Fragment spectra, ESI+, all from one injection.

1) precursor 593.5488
593.5502 <100%> precursor
310.3100 <13%>
267.2681 <7%> C18H35O+
253.2523 <10%> C17H33O+
137.1324 <10%> C10H17+
123.1167 <22%> C9H15+
111.1167 <12%> C8H15+
109.1010 <35%> C8H13+
97.1009 <21%> C7H13+
95.0852 <48%> C7H11+
Result: Ion formula probably C38H73O4+. tR 24.6 min.

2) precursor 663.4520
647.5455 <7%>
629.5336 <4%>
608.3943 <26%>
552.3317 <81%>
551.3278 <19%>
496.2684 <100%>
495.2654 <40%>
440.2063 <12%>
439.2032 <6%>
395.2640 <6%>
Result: [M+H]+ of C42H63O4P, probably Tris(2,4-di-tert-butylphenyl)phosphate, CC(C)(C)c1ccc(OP(=O)(Oc2ccc(C(C)(C)C)cc2C(C)(C)C)Oc2ccc(C(C)(C)C)cc2C(C)(C)C)c(C(C)(C)C)c1. tR 27.1 min.

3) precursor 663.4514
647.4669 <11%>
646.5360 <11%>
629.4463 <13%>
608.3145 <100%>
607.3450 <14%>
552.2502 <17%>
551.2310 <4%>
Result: Composition C42H64O4P+; not identified further. A better scan would help confirm this. Some main peaks are unassigned, so the spectrum may be mixed. tR 25.3 min.

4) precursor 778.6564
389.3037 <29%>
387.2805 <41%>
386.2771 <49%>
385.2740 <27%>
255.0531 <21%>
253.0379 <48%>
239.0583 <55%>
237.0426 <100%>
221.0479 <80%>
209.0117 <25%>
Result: Ion formula probably C47H88NO7+. A better scan would help confirm this. tR 26.7 min.

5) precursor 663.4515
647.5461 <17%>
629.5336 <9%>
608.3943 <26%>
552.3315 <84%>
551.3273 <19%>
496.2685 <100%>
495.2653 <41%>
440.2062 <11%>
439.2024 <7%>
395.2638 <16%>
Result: Tentatively Tris(2,4-di-tert-butylphenyl)phosphate, CC(C)(C)c1ccc(OP(=O)(Oc2ccc(C(C)(C)C)cc2C(C)(C)C)Oc2ccc(C(C)(C)C)cc2C(C)(C)C)c(C(C)(C)C)c1 (C42H63O4P, [M+H]+). tR 24.9 min.

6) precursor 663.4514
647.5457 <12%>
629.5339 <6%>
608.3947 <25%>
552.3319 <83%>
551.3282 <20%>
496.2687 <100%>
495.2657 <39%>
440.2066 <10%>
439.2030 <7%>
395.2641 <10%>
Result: Tentatively Tris(2,4-di-tert-butylphenyl)phosphate, CC(C)(C)c1ccc(OP(=O)(Oc2ccc(C(C)(C)C)cc2C(C)(C)C)Oc2ccc(C(C)(C)C)cc2C(C)(C)C)c(C(C)(C)C)c1 (C42H63O4P, [M+H]+). tR 25.3 min.

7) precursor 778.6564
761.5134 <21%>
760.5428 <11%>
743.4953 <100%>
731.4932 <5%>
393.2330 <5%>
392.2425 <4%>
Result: Ion formula probably C47H88NO7+. A better scan would help confirm this. Some main peaks are unassigned, so the spectrum may be mixed. tR 26.7 min.

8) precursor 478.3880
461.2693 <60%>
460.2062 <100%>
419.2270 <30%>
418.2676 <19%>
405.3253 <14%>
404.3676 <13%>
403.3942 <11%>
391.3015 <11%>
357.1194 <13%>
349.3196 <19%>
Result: Ion formula probably C29H52NO4+. Some main peaks are unassigned, so the spectrum may be mixed. tR 25.7 min.

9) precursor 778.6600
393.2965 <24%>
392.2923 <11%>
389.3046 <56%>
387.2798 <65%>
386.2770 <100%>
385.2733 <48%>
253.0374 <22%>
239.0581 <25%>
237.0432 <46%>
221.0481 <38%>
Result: Formula: undetermined. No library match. tR 25.7 min.

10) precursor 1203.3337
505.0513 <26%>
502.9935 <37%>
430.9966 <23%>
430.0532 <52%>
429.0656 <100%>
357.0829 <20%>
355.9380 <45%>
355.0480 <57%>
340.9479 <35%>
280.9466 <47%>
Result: Likely siloxane background ion. A better scan would help confirm this. (p = 0.93). tR 25.8 min.

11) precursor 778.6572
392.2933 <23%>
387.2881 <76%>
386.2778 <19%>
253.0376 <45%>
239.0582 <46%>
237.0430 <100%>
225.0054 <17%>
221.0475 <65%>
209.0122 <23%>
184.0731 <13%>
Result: Formula: undetermined. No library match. tR 25.9 min.

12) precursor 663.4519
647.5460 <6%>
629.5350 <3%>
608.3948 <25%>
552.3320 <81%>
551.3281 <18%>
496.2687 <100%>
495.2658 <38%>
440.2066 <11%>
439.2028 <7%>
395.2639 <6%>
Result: [M+H]+ of C42H63O4P, probably Tris(2,4-di-tert-butylphenyl)phosphate, CC(C)(C)c1ccc(OP(=O)(Oc2ccc(C(C)(C)C)cc2C(C)(C)C)Oc2ccc(C(C)(C)C)cc2C(C)(C)C)c(C(C)(C)C)c1. tR 26.6 min.

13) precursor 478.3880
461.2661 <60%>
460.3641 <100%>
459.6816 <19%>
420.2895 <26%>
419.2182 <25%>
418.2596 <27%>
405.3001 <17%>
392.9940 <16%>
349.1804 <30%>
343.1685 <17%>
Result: Ion formula probably C29H52NO4+. Some main peaks are unassigned, so the spectrum may be mixed. tR 25.9 min.

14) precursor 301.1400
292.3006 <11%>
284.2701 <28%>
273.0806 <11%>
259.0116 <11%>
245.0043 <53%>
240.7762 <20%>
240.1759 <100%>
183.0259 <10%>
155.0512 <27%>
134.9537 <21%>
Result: Composition C16H22NaO4+; not identified further. This ion alone may not settle the call. tR 26.2 min.

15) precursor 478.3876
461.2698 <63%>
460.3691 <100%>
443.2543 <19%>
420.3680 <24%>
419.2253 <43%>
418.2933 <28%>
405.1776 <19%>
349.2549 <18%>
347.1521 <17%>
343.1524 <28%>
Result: Ion formula probably C29H52NO4+. A better scan would help confirm this. Some main peaks are unassigned, so the spectrum may be mixed. tR 25.3 min.

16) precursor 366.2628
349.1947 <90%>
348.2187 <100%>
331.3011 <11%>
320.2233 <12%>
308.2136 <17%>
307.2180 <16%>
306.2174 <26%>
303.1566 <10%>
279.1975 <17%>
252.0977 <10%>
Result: Ion formula probably C21H36NO4+. Some main peaks are unassigned, so the spectrum may be mixed. tR 26.6 min.

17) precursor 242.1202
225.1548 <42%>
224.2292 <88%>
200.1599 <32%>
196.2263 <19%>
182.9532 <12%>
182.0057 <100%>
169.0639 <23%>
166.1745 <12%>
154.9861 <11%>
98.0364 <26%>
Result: Ion formula probably C12H20NO2S+. A better scan would help confirm this. Some main peaks are unassigned, so the spectrum may be mixed. tR 25.5 min.

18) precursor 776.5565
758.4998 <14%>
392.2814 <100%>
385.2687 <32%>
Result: Composition C45H79NO7P+; not identified further. A better scan would help confirm this. tR 25.7 min.

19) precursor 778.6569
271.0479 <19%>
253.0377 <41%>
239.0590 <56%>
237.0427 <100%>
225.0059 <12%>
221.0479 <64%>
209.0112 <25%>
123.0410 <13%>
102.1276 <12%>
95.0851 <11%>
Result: Fragments with one fitting formula: 102.1276 C6H16N+, 95.0851 C7H11+. Formula: undetermined. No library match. tR 25.3 min.

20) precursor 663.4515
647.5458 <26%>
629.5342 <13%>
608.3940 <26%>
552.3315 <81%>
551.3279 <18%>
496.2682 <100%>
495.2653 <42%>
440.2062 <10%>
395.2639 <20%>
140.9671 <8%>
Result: Tentatively Tris(2,4-di-tert-butylphenyl)phosphate, CC(C)(C)c1ccc(OP(=O)(Oc2ccc(C(C)(C)C)cc2C(C)(C)C)Oc2ccc(C(C)(C)C)cc2C(C)(C)C)c(C(C)(C)C)c1 (C42H63O4P, [M+H]+). Some main peaks are unassigned, so the spectrum may be mixed. tR 24.7 min.

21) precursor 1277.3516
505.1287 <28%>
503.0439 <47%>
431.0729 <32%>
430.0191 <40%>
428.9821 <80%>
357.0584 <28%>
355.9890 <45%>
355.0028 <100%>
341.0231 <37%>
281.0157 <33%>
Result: Likely siloxane background ion. A better scan would help confirm this. (p = 0.93). tR 26.1 min.

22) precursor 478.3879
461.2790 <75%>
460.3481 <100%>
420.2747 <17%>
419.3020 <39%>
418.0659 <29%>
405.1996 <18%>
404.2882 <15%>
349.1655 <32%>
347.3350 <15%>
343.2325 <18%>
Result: Ion formula probably C29H52NO4+. A better scan would help confirm this. Some main peaks are unassigned, so the spectrum may be mixed. tR 27.2 min.

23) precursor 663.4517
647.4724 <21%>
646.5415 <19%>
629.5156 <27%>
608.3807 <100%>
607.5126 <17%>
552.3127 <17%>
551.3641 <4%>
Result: Composition C42H64O4P+; not identified further. A better scan would help confirm this. Some main peaks are unassigned, so the spectrum may be mixed. tR 24.4 min.

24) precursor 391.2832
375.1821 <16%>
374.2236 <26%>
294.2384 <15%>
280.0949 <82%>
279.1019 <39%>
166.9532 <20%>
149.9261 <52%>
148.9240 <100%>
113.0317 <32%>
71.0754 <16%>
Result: Ion formula probably C24H39O4+. A better scan would help confirm this. Some main peaks are unassigned, so the spectrum may be mixed. tR 26.3 min.

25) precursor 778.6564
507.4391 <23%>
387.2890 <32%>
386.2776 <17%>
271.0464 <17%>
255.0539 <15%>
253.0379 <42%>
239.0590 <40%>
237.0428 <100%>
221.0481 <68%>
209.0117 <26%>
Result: Formula: undetermined. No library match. tR 26.2 min.

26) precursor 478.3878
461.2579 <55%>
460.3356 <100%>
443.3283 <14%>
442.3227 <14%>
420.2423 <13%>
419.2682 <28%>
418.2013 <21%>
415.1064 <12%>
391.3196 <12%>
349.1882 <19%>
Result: Ion formula probably C29H52NO4+. Some main peaks are unassigned, so the spectrum may be mixed. tR 26.5 min.

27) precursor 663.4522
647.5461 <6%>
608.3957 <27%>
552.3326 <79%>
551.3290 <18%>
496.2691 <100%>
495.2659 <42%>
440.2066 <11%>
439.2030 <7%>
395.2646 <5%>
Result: [M+H]+ of C42H63O4P, probably Tris(2,4-di-tert-butylphenyl)phosphate, CC(C)(C)c1ccc(OP(=O)(Oc2ccc(C(C)(C)C)cc2C(C)(C)C)Oc2ccc(C(C)(C)C)cc2C(C)(C)C)c(C(C)(C)C)c1. tR 27.2 min.

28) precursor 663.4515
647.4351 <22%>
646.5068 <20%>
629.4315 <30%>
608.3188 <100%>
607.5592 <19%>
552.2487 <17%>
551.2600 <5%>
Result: Composition C42H64O4P+; not identified further. A better scan would help confirm this. Some main peaks are unassigned, so the spectrum may be mixed. tR 24.7 min.

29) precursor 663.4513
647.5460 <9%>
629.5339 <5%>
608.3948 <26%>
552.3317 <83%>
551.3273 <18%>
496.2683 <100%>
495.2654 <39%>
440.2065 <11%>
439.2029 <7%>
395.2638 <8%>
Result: [M+H]+ of C42H63O4P, probably Tris(2,4-di-tert-butylphenyl)phosphate, CC(C)(C)c1ccc(OP(=O)(Oc2ccc(C(C)(C)C)cc2C(C)(C)C)Oc2ccc(C(C)(C)C)cc2C(C)(C)C)c(C(C)(C)C)c1. tR 25.6 min.

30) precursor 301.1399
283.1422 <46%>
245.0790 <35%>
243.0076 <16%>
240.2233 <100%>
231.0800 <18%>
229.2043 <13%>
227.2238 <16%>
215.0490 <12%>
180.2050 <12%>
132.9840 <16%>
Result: Ion formula probably C16H22NaO4+. tR 25.8 min.

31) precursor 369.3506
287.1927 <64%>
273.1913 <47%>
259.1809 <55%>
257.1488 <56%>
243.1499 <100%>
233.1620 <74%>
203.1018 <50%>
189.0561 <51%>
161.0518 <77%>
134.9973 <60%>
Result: Composition C27H45+; not identified further. A better scan would help confirm this. Some main peaks are unassigned, so the spectrum may be mixed. tR 27.2 min.

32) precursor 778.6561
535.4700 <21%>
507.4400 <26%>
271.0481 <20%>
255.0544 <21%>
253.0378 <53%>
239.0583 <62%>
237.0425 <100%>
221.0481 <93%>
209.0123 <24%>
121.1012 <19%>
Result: Ion formula probably C47H88NO7+. A better scan would help confirm this. tR 26.5 min.

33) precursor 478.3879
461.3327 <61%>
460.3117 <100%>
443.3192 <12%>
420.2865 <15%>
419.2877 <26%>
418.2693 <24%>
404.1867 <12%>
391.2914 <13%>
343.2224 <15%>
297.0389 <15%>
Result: Ion formula probably C29H52NO4+. Some main peaks are unassigned, so the spectrum may be mixed. tR 26.8 min.

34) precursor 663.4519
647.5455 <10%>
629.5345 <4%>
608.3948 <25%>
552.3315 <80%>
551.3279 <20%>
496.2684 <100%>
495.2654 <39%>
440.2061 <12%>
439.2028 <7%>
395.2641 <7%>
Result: [M+H]+ of C42H63O4P, probably Tris(2,4-di-tert-butylphenyl)phosphate, CC(C)(C)c1ccc(OP(=O)(Oc2ccc(C(C)(C)C)cc2C(C)(C)C)Oc2ccc(C(C)(C)C)cc2C(C)(C)C)c(C(C)(C)C)c1. tR 25.9 min.

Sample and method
Species: Homo sapiens
Acquired on: LTQ Velos ETD
Material: cerebrospinal fluid
Clinical group: undiagnosed disease patient or relative
Method: LC-MS/MS lipidomics, positive mode
Study: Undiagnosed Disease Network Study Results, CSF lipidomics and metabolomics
